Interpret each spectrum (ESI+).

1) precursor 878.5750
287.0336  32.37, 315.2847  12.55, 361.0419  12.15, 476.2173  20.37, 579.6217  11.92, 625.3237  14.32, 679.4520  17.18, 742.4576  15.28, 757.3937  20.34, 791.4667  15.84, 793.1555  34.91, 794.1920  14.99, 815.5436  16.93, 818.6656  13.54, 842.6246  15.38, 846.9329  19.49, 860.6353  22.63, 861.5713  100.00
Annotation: Ion formula probably C45H85NO13P+. Another ion of the same compound would help confirm this. Observed at 924 s.

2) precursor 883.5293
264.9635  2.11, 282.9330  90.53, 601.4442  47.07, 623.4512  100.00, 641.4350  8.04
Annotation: Probably PI 36:3, C45H81O13P, as [M+Na]+. A better scan would help confirm this. Observed at 921 s.

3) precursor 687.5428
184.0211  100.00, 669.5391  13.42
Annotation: The ion is C38H76N2O6P+. A better scan would help confirm this. Much of the strong signal is not assigned to this ion. Observed at 919 s.

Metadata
Organism: Homo sapiens
Acquired on: LTQ Velos ETD
Study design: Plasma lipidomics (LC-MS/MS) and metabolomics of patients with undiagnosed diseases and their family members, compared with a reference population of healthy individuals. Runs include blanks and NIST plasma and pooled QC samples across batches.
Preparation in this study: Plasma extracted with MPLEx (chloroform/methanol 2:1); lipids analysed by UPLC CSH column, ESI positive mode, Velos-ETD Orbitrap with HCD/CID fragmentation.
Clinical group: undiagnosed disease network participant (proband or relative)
Method: LC-MS/MS lipidomics, positive mode
Material: blood plasma
Dataset: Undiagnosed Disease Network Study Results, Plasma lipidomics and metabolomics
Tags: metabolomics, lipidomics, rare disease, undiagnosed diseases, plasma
